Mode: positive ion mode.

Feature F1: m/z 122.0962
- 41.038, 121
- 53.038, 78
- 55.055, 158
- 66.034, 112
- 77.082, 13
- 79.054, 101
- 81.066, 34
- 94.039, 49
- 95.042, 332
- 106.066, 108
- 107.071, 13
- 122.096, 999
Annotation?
C8H12N+; most likely C8H11N as [M+H]+. No structure assigned.

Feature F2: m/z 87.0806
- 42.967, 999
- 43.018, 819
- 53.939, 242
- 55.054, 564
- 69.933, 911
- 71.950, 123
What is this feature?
C5H11O+; most likely C5H10O as [M+H]+. No structure assigned. Much of the strong signal is not assigned to this ion.

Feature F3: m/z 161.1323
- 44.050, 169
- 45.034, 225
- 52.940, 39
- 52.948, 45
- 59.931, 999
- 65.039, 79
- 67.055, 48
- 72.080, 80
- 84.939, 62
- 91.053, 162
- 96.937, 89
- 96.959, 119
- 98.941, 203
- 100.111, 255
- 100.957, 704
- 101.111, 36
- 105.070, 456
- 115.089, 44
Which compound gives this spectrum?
Ion formula probably C12H17+. The call may need more than this one scan. Much of the strong signal is not assigned to this ion.

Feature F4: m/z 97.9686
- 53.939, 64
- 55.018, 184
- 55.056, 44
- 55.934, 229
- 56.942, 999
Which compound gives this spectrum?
Likely inorganic or metal-containing ion.

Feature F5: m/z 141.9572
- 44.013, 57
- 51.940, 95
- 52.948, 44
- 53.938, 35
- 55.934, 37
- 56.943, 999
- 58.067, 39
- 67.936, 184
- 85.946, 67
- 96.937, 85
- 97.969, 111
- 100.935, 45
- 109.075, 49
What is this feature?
Likely inorganic or metal-containing ion.

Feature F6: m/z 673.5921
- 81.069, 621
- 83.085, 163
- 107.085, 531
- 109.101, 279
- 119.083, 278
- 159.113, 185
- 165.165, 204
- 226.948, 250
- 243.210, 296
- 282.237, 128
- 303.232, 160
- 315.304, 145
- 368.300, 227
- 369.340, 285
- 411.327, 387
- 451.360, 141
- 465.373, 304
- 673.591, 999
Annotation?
By mass alone: 159.113 C7H15N2O2+, 109.101 C8H13+, 107.085 C8H11+, 83.085 C6H11+, 81.069 C6H9+.

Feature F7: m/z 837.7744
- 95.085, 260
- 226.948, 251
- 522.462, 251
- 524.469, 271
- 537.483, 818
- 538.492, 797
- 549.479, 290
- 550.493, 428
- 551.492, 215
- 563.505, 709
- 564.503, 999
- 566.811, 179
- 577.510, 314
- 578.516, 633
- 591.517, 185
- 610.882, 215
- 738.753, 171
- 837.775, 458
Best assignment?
By mass alone: 95.085 C7H11+.

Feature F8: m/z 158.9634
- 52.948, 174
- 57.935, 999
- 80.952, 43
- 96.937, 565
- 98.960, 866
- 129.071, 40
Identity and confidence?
Likely inorganic or metal-containing ion.

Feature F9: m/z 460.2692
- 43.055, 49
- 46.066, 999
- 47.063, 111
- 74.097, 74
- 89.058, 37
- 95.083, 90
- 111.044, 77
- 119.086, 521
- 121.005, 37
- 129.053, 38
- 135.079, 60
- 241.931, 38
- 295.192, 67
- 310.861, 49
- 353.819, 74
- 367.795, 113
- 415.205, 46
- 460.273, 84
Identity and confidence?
By mass alone: 111.044 C6H7O2+, 74.097 C4H12N+.

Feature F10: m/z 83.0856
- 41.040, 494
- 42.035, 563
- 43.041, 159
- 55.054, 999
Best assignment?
Composition C6H11+; not identified further.

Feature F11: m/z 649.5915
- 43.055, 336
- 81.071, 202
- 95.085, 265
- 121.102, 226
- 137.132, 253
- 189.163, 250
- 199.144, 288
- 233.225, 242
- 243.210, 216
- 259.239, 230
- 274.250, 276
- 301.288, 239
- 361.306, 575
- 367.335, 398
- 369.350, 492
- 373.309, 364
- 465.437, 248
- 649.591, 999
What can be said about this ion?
By mass alone: 137.132 C10H17+, 95.085 C7H11+, 43.055 C3H7+.

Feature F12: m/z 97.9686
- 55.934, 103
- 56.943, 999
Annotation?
Likely inorganic or metal-containing ion.

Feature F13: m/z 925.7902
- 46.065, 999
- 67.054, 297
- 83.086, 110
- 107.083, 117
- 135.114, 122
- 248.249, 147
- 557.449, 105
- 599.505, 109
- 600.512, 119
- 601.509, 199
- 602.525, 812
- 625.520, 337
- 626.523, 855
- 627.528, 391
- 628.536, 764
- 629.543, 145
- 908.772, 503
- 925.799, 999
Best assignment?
By mass alone: 83.086 C6H11+, 67.054 C5H7+, 46.065 C2H8N+.

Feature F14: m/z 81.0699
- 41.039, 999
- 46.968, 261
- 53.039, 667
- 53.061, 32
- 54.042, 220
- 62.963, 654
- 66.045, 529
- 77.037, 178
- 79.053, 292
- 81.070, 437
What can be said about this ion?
Ion formula probably C6H9+. This scan alone may not settle the call.
Peak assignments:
  41.039 C3H5+ loss of C3H4
  53.039 C4H5+ loss of C2H4
  81.070 precursor

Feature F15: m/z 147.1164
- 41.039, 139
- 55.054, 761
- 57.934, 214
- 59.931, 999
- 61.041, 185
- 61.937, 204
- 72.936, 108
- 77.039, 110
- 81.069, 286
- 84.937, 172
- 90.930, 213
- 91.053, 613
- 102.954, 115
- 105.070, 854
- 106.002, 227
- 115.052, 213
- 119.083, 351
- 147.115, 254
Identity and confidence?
Ion formula probably C11H15+.

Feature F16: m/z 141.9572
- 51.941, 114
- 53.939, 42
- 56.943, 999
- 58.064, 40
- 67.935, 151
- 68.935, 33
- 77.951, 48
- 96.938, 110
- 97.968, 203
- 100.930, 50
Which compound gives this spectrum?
Likely inorganic or metal-containing ion.

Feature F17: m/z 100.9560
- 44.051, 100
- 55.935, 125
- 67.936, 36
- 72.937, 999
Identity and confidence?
Likely inorganic or metal-containing ion.

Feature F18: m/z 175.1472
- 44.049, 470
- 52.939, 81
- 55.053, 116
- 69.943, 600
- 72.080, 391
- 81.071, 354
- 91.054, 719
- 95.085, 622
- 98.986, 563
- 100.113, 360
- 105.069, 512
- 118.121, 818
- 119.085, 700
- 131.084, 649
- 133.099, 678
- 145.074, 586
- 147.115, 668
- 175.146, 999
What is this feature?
Mass differences fit C2H4 to 147.115, C4H8 to 119.085. By mass alone: 119.085 C9H11+, 105.069 C8H9+, 95.085 C7H11+, 91.054 C7H7+. Commonly read as 91.054 (benzyl or tropylium), though other structures fit.

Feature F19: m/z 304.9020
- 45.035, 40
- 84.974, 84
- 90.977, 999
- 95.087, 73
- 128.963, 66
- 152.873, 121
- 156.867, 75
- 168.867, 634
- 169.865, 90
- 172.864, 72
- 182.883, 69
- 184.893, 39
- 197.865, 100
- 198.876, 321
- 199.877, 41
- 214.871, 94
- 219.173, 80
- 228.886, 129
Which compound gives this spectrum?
Likely inorganic or metal-containing ion.

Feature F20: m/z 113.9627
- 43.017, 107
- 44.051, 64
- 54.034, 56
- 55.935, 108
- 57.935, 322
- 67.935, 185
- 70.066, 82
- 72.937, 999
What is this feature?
Likely inorganic or metal-containing ion.

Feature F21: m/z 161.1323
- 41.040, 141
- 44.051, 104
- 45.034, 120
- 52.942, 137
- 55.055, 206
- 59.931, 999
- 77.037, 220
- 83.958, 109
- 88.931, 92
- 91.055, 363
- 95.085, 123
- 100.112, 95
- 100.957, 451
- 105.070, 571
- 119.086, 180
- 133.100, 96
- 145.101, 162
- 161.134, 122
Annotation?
Ion formula probably C12H17+.

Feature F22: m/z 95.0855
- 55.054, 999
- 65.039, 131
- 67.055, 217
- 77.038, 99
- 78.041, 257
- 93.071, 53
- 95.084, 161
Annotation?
Ion formula probably C7H11+.
Peak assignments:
  55.054 C4H7+ loss of C3H4
  65.039 C5H5+ loss of C2H6

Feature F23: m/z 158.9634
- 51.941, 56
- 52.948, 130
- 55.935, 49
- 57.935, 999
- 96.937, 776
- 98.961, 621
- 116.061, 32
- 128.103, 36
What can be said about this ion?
Likely inorganic or metal-containing ion.

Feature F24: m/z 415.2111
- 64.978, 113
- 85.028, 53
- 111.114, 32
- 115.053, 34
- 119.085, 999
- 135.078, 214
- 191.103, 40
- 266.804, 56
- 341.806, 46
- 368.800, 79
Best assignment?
Ion formula probably C24H31O6+.
Peak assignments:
  85.028 C4H5O2+
  119.085 C9H11+
Possible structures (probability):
  Dimethyldibenzylidene sorbitol, Cc1ccc(C2OC3COC(c4ccc(C)c(C)c4)OC3C(C(O)CO)O2)cc1C as [M+H]+ 0.18
  CCc1ccc(C2OC3COC(c4ccc(CC)cc4)OC3C(C(O)CO)O2)cc1 as [M+H]+ 0.17
  Schizandrin, COc1cc2c(c(OC)c1OC)-c1c(cc(OC)c(OC)c1OC)CC(C)(O)C(C)C2 as [M+H-H2O]+ 0.09
  Cc1cccc(C2OC3COC(c4cccc(C)c4C)OC3C(C(O)CO)O2)c1C as [M+H]+ 0.05
  Cc1ccc(C2OC3COC(c4ccc(C)cc4C)OC3C(C(O)CO)O2)c(C)c1 as [M+H]+ 0.05
  none of these 0.46

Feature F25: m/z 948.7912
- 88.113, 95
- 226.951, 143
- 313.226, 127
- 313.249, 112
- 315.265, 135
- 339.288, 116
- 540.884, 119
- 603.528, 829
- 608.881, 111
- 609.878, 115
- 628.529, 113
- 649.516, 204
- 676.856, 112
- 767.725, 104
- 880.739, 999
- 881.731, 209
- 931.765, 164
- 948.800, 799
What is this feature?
Mass differences fit NH3 to 931.765.

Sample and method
Sample origin: Homo sapiens
MS platform: 6545 Q-TOF LC/MS
Data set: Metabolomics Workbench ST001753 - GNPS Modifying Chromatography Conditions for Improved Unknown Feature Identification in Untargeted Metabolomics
Tags: GNPS
